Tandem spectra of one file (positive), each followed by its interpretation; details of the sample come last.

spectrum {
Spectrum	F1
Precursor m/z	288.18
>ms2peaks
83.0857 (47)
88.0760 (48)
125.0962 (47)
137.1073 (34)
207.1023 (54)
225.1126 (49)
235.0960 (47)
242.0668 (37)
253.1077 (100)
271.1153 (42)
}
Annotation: By mass alone: 137.1073 C8H13N2+, 125.0962 C8H13O+, 88.0760 C4H10NO+, 83.0857 C6H11+. Eluted at 3.6 min.

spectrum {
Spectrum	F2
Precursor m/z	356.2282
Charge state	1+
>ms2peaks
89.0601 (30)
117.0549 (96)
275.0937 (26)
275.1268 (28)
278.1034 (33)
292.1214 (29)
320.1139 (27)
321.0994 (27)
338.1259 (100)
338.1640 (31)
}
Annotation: By mass alone: 117.0549 C5H9O3+, 89.0601 C4H9O2+. Often a marker: 89.0601 (polyethylene glycol unit); isomers are possible. Eluted at 3.8 min.

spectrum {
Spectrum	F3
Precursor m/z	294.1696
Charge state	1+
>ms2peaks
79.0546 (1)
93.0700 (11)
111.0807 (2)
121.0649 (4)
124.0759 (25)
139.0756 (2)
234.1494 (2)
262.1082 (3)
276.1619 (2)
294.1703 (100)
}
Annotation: By mass alone: 139.0756 C8H11O2+, 124.0759 C7H10NO+, 121.0649 C8H9O+, 111.0807 C7H11O+, 93.0700 C7H9+, 79.0546 C6H7+. Eluted at 3.8 min.

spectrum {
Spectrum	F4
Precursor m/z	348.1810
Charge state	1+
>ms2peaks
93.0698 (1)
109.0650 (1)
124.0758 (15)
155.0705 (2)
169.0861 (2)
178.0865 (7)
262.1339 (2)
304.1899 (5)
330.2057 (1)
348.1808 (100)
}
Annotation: By mass alone: 155.0705 C8H11O3+, 124.0758 C7H10NO+, 109.0650 C7H9O+, 93.0698 C7H9+. Eluted at 3.8 min.

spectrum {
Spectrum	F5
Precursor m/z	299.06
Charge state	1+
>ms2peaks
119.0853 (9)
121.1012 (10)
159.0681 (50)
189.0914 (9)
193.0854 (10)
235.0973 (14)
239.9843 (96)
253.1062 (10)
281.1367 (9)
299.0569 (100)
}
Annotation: Reads as calcium adduct ion (CaC7H19N2O6S+). Eluted at 3.9 min.

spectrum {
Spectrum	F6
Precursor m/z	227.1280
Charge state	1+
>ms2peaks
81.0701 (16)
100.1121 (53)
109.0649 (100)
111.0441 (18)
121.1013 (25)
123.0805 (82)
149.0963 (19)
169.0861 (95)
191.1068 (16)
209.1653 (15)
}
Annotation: By mass alone: 149.0963 C10H13O+, 123.0805 C8H11O+, 121.1013 C9H13+, 111.0441 C6H7O2+, 109.0649 C7H9O+, 81.0701 C6H9+. Eluted at 3.9 min.

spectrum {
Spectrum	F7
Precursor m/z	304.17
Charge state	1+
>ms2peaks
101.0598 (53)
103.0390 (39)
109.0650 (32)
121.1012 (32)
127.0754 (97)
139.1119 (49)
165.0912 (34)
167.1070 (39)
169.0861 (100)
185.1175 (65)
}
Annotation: By mass alone: 167.1070 C10H15O2+, 139.1119 C9H15O+, 127.0754 C7H11O2+, 121.1012 C9H13+, 109.0650 C7H9O+, 103.0390 C4H7O3+, 101.0598 C5H9O2+. Eluted at 3.9 min.

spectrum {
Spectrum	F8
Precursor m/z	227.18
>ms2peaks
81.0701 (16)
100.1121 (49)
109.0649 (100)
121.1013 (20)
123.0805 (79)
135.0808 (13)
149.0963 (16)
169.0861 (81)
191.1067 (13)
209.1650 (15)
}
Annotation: By mass alone: 121.1013 C9H13+, 81.0701 C6H9+. Eluted at 3.9 min.

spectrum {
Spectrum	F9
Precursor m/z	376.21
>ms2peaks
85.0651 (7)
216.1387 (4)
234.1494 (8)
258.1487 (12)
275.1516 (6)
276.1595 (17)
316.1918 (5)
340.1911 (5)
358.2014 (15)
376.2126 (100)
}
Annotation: By mass alone: 85.0651 C5H9O+. Eluted at 4.0 min.

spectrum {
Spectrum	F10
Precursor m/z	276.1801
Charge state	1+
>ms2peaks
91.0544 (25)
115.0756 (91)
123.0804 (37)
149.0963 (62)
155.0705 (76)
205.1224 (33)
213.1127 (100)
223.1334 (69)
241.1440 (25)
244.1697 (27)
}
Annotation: By mass alone: 115.0756 C6H11O2+, 91.0544 C7H7+. Often a marker: 91.0544 (benzyl or tropylium); isomers are possible. Eluted at 4.0 min.

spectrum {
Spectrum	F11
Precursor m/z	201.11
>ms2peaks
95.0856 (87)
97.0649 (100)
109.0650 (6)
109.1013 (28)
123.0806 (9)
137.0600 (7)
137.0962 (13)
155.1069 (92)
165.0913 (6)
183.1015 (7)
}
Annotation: No annotation. Eluted at 4.0 min.

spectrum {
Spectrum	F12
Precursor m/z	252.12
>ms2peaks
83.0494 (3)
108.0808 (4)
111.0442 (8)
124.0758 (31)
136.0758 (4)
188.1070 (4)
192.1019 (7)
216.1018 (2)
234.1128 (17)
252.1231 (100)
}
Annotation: By mass alone: 124.0758 C7H10NO+, 111.0442 C6H7O2+, 108.0808 C7H10N+, 83.0494 C5H7O+. Eluted at 4.0 min.

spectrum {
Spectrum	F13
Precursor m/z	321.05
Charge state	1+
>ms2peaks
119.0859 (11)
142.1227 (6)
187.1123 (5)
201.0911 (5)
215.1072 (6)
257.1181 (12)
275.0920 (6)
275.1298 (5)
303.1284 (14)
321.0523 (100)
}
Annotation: By mass alone: 119.0859 C9H11+. Eluted at 4.0 min.

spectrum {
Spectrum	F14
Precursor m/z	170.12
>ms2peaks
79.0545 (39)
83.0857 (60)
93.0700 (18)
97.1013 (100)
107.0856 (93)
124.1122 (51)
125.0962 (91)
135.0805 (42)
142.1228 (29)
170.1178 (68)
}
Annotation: No annotation. Eluted at 4.0 min.

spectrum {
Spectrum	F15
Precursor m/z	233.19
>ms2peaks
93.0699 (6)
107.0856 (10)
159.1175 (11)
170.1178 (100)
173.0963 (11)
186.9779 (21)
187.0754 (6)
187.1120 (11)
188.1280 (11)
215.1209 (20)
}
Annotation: By mass alone: 159.1175 C12H15+, 107.0856 C8H11+, 93.0699 C7H9+. Eluted at 4.1 min.

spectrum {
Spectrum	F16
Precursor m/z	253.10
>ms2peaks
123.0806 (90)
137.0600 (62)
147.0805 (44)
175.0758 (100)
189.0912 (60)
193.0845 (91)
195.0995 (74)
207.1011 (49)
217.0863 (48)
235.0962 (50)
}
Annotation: By mass alone: 137.0600 C8H9O2+, 123.0806 C8H11O+. Eluted at 4.1 min.

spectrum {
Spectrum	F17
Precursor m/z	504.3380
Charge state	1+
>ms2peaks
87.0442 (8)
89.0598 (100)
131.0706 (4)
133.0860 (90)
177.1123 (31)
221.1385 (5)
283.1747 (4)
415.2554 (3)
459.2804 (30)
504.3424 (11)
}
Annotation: By mass alone: 133.0860 C6H13O3+, 89.0598 C4H9O2+, 87.0442 C4H7O2+. Often a marker: 133.0860 (polyethylene glycol unit), 89.0598 (polyethylene glycol unit); isomers are possible. Eluted at 4.1 min.

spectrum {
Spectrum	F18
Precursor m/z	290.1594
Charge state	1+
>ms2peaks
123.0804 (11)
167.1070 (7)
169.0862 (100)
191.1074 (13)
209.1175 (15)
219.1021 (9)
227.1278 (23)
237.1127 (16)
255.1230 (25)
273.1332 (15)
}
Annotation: By mass alone: 169.0862 C9H13O3+, 167.1070 C10H15O2+, 123.0804 C8H11O+. Eluted at 4.1 min.

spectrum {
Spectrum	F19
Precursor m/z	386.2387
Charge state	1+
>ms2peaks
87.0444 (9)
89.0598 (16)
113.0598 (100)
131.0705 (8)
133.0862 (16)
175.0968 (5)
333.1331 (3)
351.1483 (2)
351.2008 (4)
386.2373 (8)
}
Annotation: By mass alone: 133.0862 C6H13O3+, 131.0705 C6H11O3+, 113.0598 C6H9O2+, 89.0598 C4H9O2+, 87.0444 C4H7O2+. Often a marker: 133.0862 (polyethylene glycol unit), 89.0598 (polyethylene glycol unit); isomers are possible. Eluted at 4.1 min.

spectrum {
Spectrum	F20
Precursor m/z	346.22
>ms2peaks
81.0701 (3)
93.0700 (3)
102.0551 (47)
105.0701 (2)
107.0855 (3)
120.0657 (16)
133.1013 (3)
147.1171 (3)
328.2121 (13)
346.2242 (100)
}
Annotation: By mass alone: 147.1171 C11H15+, 133.1013 C10H13+, 120.0657 C4H10NO3+, 107.0855 C8H11+, 102.0551 C4H8NO2+, 93.0700 C7H9+, 81.0701 C6H9+. Eluted at 4.2 min.

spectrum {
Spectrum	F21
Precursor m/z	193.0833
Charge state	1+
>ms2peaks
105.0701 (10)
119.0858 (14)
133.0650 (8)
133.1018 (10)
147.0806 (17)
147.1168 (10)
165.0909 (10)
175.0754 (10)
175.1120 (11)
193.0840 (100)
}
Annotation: No confident match or formula. Eluted at 4.2 min.

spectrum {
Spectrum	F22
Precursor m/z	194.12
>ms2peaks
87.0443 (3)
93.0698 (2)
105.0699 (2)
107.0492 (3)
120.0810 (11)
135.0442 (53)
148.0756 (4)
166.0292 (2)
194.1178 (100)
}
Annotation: Not annotated. Eluted at 4.2 min.

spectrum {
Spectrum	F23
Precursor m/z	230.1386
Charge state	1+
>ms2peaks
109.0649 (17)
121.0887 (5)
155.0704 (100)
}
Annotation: By mass alone: 155.0704 C8H11O3+, 109.0649 C7H9O+. Eluted at 4.3 min.

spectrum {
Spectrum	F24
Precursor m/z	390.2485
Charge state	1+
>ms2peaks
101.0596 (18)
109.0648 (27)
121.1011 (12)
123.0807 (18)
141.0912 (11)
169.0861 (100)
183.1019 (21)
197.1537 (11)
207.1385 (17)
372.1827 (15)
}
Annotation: By mass alone: 141.0912 C8H13O2+, 123.0807 C8H11O+, 121.1011 C9H13+, 109.0648 C7H9O+, 101.0596 C5H9O2+. Eluted at 4.3 min.

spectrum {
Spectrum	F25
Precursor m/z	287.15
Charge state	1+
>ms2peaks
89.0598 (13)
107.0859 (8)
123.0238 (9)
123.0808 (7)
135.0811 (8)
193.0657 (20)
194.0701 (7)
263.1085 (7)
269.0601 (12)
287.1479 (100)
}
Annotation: By mass alone: 135.0811 C9H11O+, 123.0808 C8H11O+, 107.0859 C8H11+, 89.0598 C4H9O2+. Often a marker: 89.0598 (polyethylene glycol unit); isomers are possible. Eluted at 4.4 min.

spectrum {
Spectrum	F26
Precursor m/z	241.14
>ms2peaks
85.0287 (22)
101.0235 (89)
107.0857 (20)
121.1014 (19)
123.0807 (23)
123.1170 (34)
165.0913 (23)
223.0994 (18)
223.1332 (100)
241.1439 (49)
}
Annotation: Unassigned. Eluted at 4.4 min.

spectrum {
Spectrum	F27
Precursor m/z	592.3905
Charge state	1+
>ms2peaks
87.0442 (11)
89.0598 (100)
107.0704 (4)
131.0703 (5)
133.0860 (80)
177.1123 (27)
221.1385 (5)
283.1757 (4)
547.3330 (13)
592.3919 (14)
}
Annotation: By mass alone: 133.0860 C6H13O3+, 89.0598 C4H9O2+, 87.0442 C4H7O2+. Often a marker: 133.0860 (polyethylene glycol unit), 89.0598 (polyethylene glycol unit); isomers are possible. Eluted at 4.4 min.

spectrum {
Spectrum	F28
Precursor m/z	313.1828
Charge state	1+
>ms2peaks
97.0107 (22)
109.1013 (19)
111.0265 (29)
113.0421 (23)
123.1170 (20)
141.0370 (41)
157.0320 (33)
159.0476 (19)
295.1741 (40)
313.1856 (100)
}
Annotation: By mass alone: 123.1170 C9H15+, 109.1013 C8H13+. Eluted at 4.5 min.

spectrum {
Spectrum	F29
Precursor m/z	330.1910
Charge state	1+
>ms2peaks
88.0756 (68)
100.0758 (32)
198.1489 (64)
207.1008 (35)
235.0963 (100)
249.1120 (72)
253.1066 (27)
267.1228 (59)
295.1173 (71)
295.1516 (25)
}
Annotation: By mass alone: 100.0758 C5H10NO+, 88.0756 C4H10NO+. Eluted at 4.5 min.

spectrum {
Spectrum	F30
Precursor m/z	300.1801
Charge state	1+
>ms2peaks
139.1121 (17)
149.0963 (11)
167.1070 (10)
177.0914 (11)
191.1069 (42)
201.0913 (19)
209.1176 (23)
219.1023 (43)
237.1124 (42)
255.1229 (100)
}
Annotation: By mass alone: 167.1070 C10H15O2+, 149.0963 C10H13O+, 139.1121 C9H15O+. Eluted at 4.5 min.

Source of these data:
Instrument: Q-Exactive
This injection: run type: medium control; extract: unfiltered; material: culture dissolved organic matter
Study: Pseudonitzschia Metabolomes
Keywords: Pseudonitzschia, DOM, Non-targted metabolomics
